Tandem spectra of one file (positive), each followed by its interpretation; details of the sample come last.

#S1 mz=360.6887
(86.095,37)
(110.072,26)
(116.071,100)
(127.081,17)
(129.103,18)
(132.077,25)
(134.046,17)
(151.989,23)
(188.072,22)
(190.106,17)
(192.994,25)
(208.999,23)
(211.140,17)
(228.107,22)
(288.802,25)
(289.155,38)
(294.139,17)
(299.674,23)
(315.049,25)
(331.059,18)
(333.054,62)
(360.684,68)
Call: By mass alone: 116.071 C5H10NO2+, 86.095 C5H12N+. Commonly read as 86.095 (leucine or isoleucine immonium), though other structures fit. Formula: undetermined. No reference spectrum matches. RT 85 s.

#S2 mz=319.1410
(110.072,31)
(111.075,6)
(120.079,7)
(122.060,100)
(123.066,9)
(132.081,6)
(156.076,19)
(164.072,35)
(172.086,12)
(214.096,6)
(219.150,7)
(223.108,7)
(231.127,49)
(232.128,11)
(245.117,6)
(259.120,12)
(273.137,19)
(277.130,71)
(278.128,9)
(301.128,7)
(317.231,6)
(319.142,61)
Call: Likely formula C15H18N4O4 ([M+H]+, ion C15H19N4O4+). Class: Carboxylic acids and derivatives. Confidence 0.89. RT 73 s.
Structure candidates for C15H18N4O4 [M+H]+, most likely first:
  CC(=O)c1cccn1CCC(=O)NC(Cc1cnc[nH]1)C(=O)O (in silico), p=0.17
  something else, p=0.83
Assigned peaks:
  m/z 110.072 C5H8N3+
  m/z 122.060 C7H8NO+ (C8H11N3O3 lost)
  m/z 132.081 C9H10N+ (C6H9N3O4 lost)
  m/z 156.076 C6H10N3O2+ (C9H9NO2 lost)
  m/z 172.086 C10H10N3+ (C5H9NO4 lost)
  m/z 214.096 C12H12N3O+ (C3H7NO3 lost)
  m/z 219.150 C13H19N2O+ (C2N2O3 lost)
  m/z 223.108 C11H15N2O3+ (C4H4N2O lost)
  m/z 231.127 C14H17NO2+•
  m/z 259.120 C13H15N4O2+ (C2H4O2 lost)
  m/z 273.137 C14H17N4O2+ (CH2O2 lost)
  m/z 277.130 C13H17N4O3+ (C2H2O lost)
  m/z 301.128 C15H17N4O3+ (H2O lost)
  m/z 319.142 C15H19N4O4+ precursor

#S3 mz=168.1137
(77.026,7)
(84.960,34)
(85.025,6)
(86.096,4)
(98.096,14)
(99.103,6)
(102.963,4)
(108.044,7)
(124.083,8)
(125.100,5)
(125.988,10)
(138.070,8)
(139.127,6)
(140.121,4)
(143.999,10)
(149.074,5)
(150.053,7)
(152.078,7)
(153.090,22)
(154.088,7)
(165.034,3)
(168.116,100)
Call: By mass alone: 98.096 C6H12N+, 86.096 C5H12N+. Formula: undetermined. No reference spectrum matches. RT 74 s.

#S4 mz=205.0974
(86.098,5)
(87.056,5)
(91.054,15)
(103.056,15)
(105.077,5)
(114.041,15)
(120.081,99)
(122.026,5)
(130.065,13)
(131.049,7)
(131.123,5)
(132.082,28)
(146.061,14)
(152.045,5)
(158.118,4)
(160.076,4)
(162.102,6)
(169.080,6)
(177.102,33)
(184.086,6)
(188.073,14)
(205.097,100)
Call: Composition C11H13N2O2+; not identified further. A better scan would help confirm this. Confidence 0.98. RT 82 s.
Structure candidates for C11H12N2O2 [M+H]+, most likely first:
  O=C1CNC(=O)C(Cc2ccccc2)N1, p=0.23
  something else, p=0.77
Assigned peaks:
  m/z 87.056 C3H7N2O+ (C8H6O lost)
  m/z 91.054 C7H7+ (C4H6N2O2 lost)
  m/z 130.065 C9H8N+ (C2H5NO2 lost)
  m/z 131.049 C9H7O+ (C2H6N2O lost)
  m/z 146.061 C9H8NO+ (C2H5NO lost)
  m/z 160.076 C10H10NO+ (CH3NO lost)
  m/z 177.102 C10H13N2O+ (CO lost)
  m/z 205.097 C11H13N2O2+ precursor

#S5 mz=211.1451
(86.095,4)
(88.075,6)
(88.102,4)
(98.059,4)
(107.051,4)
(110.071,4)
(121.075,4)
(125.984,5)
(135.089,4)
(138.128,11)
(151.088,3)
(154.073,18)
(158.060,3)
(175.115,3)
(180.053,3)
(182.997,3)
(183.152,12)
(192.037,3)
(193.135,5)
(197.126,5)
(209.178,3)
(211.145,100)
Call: [M+H]+ of C11H18N2O2; a weak lead is Cyclo(proline-leucine), CC(C)CC1NC(=O)C2CCCN2C1=O or something close to it. RT 86 s.

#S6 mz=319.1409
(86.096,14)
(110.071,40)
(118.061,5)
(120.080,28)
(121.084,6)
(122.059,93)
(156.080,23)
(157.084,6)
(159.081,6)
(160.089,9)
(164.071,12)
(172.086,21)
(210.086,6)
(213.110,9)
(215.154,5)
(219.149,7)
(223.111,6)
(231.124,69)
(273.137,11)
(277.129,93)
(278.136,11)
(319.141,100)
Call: Likely formula C15H18N4O4 ([M+H]+, ion C15H19N4O4+). Class: Carboxylic acids and derivatives. Confidence 0.88. RT 72 s.
Structure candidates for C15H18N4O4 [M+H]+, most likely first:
  CC(=O)c1cccn1CCC(=O)NC(Cc1cnc[nH]1)C(=O)O (in silico), p=0.17
  something else, p=0.83
Assigned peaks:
  m/z 86.096 C5H12N+
  m/z 110.071 C5H8N3+
  m/z 118.061 C3H8N3O2+
  m/z 122.059 C7H8NO+ (C8H11N3O3 lost)
  m/z 159.081 C11H11O+ (C4H8N4O3 lost)
  m/z 164.071 C9H10NO2+ (C6H9N3O2 lost)
  m/z 210.086 C9H12N3O3+ (C6H7NO lost)
  m/z 213.110 C9H15N3O3+•
  m/z 215.154 C14H19N2+ (CN2O4 lost)
  m/z 219.149 C13H19N2O+ (C2N2O3 lost)
  m/z 231.124 C12H15N4O+ (C3H4O3 lost)
  m/z 273.137 C14H17N4O2+ (CH2O2 lost)
  m/z 277.129 C13H17N4O3+ (C2H2O lost)
  m/z 278.136 C13H18N4O3+•
  m/z 319.141 C15H19N4O4+ precursor

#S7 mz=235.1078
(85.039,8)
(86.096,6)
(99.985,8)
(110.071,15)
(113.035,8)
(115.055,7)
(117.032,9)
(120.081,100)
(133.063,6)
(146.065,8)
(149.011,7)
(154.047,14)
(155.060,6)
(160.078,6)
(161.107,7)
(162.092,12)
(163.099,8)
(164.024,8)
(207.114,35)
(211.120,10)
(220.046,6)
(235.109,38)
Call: Likely formula C12H14N2O3 ([M+H]+, ion C12H15N2O3+). Confidence 0.85. RT 78 s.
Structure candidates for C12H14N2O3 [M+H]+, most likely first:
  CYCLO(-PHE-SER), O=C1NC(Cc2ccccc2)C(=O)NC1CO, p=0.18
  something else, p=0.82
Assigned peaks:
  m/z 85.039 C3H5N2O+ (C9H10O2 lost)
  m/z 113.035 C4H5N2O2+ (C8H10O lost)
  m/z 115.055 C9H7+ (C3H8N2O3 lost)
  m/z 155.060 C10H7N2+ (C2H8O3 lost)
  m/z 161.107 C10H13N2+ (C2H2O3 lost)
  m/z 162.092 C10H12NO+ (C2H3NO2 lost)
  m/z 207.114 C11H15N2O2+ (CO lost)
  m/z 235.109 C12H15N2O3+ precursor

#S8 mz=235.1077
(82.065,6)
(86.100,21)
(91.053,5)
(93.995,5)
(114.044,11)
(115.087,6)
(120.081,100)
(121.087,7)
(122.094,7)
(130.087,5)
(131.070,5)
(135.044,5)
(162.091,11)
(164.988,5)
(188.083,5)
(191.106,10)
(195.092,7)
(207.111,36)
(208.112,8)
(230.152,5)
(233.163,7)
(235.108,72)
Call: Likely formula C12H14N2O3 ([M+H]+, ion C12H15N2O3+). Confidence 0.85. RT 75 s.
Assigned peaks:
  m/z 82.065 C5H8N+ (C7H7NO3 lost)
  m/z 91.053 C7H7+ (C5H8N2O3 lost)
  m/z 115.087 C5H11N2O+ (C7H4O2 lost)
  m/z 130.087 C6H12NO2+ (C6H3NO lost)
  m/z 131.070 C6H11O3+ (C6H4N2 lost)
  m/z 135.044 C8H7O2+ (C4H8N2O lost)
  m/z 162.091 C10H12NO+ (C2H3NO2 lost)
  m/z 235.108 C12H15N2O3+ precursor

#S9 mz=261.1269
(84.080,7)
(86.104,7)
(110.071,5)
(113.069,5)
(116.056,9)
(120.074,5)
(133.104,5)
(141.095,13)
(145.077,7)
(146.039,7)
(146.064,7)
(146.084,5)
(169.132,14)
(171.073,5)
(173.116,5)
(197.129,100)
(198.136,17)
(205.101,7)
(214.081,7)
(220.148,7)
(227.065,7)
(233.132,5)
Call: Likely formula C11H20N2O3S ([M+H]+, ion C11H21N2O3S+). Class: Carboxylic acids and derivatives. A better scan would help confirm this. Confidence 0.87. RT 76 s.
Assigned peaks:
  m/z 84.080 C5H10N+ (C6H11NO3S lost)
  m/z 133.104 C7H17S+ (C4H4N2O3 lost)
  m/z 145.077 C9H9N2+ (C2H12O3S lost)
  m/z 146.064 C6H12NOS+ (C5H9NO2 lost)
  m/z 173.116 C9H17O3+ (C2H4N2S lost)
  m/z 197.129 C10H17N2O2+ (CH4OS lost)
  m/z 205.101 C8H17N2O2S+ (C3H4O lost)
  m/z 233.132 C10H21N2O2S+ (CO lost)

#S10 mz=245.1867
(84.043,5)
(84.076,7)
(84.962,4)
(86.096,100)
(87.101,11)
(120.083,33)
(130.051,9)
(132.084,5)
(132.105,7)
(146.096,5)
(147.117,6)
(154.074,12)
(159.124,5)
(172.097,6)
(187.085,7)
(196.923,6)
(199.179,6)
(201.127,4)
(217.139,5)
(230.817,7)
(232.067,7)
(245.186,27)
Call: Likely formula C12H24N2O3 ([M+H]+, ion C12H25N2O3+). Class: Carboxylic acids and derivatives. A better scan would help confirm this. Confidence 0.89. RT 85 s.
Structure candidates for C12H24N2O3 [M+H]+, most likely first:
  Leucylleucine, CC(C)CC(N)C(=O)NC(CC(C)C)C(=O)O, p=0.23
  H-Leu-Ile-OH, CCC(C)C(NC(=O)C(N)CC(C)C)C(=O)O, p=0.11
  H-Ile-Leu-OH, CCC(C)C(N)C(=O)NC(CC(C)C)C(=O)O, p=0.03
  something else, p=0.63
Assigned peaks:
  m/z 86.096 C5H12N+ (C7H13NO3 lost)
  m/z 130.051 C5H8NO3+ (C7H17N lost)
  m/z 146.096 C10H12N+ (C2H13NO3 lost)
  m/z 147.117 C11H15+ (CH10N2O3 lost)
  m/z 172.097 C8H14NO3+ (C4H11N lost)
  m/z 199.179 C11H23N2O+ (CH2O2 lost)
  m/z 245.186 C12H25N2O3+ precursor

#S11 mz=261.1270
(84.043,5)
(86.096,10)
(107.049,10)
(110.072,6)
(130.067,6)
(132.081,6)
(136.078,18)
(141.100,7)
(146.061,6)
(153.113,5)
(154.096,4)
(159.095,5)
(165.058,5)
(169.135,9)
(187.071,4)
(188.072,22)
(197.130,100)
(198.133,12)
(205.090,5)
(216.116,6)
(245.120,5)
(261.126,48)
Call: Composition C11H21N2O3S+; not identified further. A better scan would help confirm this. RT 77 s.

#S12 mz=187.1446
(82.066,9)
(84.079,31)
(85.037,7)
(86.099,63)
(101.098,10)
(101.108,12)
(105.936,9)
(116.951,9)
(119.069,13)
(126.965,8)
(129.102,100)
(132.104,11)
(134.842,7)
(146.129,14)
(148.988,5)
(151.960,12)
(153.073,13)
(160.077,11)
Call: Composition C9H19N2O2+; not identified further. A better scan would help confirm this. RT 78 s.

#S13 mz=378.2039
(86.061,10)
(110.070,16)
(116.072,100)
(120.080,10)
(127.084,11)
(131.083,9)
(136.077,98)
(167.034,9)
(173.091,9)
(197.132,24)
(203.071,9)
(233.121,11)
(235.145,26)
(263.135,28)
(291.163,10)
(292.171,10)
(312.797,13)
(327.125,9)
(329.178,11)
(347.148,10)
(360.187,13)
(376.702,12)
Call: [M+H]+ of C19H27N3O5; a weak lead is Tyr-Val-Pro, CC(C)C(NC(=O)C(N)Cc1ccc(O)cc1)C(=O)N1CCCC1C(=O)O or something close to it. Class: Carboxylic acids and derivatives. A better scan would help confirm this. Confidence 0.62. RT 84 s.
Structure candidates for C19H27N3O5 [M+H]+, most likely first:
  Tyr-Val-Pro, CC(C)C(NC(=O)C(N)Cc1ccc(O)cc1)C(=O)N1CCCC1C(=O)O, p=0.62
  Val-Tyr-Pro, CC(C)C(N)C(=O)NC(Cc1ccc(O)cc1)C(=O)N1CCCC1C(=O)O, p=0.05
  something else, p=0.33
Assigned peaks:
  m/z 86.061 C4H8NO+
  m/z 116.072 C5H10NO2+
  m/z 131.083 C5H11N2O2+
  m/z 136.077 C8H10NO+
  m/z 167.034 C8H7O4+
  m/z 197.132 C15H17+ (C4H11N3O5 lost)
  m/z 203.071 C12H11O3+ (C7H17N3O2 lost)
  m/z 233.121 C17H15N+•
  m/z 235.145 C13H19N2O2+ (C6H9NO3 lost)

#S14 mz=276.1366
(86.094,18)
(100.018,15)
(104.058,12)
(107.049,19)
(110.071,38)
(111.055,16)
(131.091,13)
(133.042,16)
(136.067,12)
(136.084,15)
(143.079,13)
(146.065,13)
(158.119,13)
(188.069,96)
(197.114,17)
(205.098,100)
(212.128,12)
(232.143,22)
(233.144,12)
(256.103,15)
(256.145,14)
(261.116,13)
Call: By mass alone: 158.119 C8H16NO2+. Formula: undetermined. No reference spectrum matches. RT 83 s.

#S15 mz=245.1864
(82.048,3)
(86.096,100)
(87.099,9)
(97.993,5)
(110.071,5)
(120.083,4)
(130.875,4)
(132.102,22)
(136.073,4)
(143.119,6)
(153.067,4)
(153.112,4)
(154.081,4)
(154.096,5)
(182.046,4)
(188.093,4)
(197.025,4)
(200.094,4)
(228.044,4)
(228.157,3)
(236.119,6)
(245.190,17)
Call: Likely formula C12H24N2O3 ([M+H]+, ion C12H25N2O3+). Class: Carboxylic acids and derivatives. A better scan would help confirm this. Confidence 0.90. RT 84 s.
Structure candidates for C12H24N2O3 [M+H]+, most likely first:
  Leucylleucine, CC(C)CC(N)C(=O)NC(CC(C)C)C(=O)O, p=0.09
  H-Leu-Ile-OH, CCC(C)C(NC(=O)C(N)CC(C)C)C(=O)O, p=0.08
  H-Ile-Leu-OH, CCC(C)C(N)C(=O)NC(CC(C)C)C(=O)O, p=0.04
  something else, p=0.79
Assigned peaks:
  m/z 86.096 C5H12N+ (C7H13NO3 lost)
  m/z 132.102 C6H14NO2+ (C6H11NO lost)
  m/z 143.119 C7H15N2O+ (C5H10O2 lost)

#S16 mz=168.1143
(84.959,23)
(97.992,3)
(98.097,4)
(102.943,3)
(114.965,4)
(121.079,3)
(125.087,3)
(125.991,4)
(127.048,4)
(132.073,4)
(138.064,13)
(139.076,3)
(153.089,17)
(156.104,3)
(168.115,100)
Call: Composition C8H14N3O+; not identified further. A better scan would help confirm this. RT 73 s.

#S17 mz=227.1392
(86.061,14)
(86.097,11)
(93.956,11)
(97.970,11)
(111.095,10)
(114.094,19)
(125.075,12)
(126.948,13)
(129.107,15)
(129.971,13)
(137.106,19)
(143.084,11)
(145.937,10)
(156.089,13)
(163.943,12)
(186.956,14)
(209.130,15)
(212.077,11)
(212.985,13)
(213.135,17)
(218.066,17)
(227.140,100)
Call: Best ion formula, uncertain: C11H19N2O3+. RT 77 s.

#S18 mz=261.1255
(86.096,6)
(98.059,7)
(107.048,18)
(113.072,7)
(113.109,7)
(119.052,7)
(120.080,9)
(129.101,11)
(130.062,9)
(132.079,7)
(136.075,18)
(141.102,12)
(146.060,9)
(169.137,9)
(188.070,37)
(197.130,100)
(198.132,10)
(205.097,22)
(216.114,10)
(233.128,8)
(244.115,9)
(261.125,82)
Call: Best ion formula, uncertain: C14H17N2O3+. This spectrum alone may not be enough to confirm it. RT 78 s.

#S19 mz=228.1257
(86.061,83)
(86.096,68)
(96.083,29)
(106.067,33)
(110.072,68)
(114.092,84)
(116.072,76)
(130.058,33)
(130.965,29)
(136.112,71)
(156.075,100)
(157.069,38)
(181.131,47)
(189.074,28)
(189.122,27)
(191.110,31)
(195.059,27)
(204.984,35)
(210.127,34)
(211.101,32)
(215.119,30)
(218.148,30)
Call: Precursor loses NH3 to 211.101, C5H8O4 to 96.083. By mass alone: 136.112 C9H14N+, 116.072 C5H10NO2+, 86.096 C5H12N+, 86.061 C4H8NO+. Commonly read as 86.096 (leucine or isoleucine immonium), though other structures fit. Formula: undetermined. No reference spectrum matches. RT 72 s.

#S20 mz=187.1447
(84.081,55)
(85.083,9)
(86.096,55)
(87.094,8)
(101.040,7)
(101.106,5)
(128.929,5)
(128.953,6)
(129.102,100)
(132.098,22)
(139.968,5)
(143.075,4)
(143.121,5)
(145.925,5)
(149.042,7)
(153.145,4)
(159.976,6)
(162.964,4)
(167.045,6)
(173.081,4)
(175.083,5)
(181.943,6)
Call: Likely formula C9H18N2O2 ([M+H]+, ion C9H19N2O2+). A better scan would help confirm this. Confidence 0.76. RT 75 s.
Assigned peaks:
  m/z 84.081 C5H10N+ (C4H9NO2 lost)
  m/z 86.096 C5H12N+ (C4H7NO2 lost)
  m/z 129.102 C6H13N2O+ (C3H6O lost)

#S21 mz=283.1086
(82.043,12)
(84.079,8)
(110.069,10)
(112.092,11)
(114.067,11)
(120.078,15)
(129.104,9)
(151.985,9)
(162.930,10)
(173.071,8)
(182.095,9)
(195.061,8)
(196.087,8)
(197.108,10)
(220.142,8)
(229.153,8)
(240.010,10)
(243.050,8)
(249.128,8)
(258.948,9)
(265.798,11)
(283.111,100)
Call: Best ion formula, uncertain: C11H20N2NaO3S+. Another ion of the same compound would help confirm this. RT 80 s.

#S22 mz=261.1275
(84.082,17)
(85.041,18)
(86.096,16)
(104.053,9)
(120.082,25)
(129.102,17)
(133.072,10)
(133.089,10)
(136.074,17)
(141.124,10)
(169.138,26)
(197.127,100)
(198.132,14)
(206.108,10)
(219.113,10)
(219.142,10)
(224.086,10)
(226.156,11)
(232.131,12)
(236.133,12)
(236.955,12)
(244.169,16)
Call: Composition C11H21N2O3S+; not identified further. A better scan would help confirm this. RT 76 s.

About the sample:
Species named by the depositors: Homo sapiens
MS platform: maXis
Extract: SPE, 100% methanol elution
Material: culture supernatant
Method: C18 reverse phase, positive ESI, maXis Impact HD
Medium: reinforced clostridial medium
Setting: aerobic
Strain: Microbacterium sp. F0373
Project: HMP cultures full set
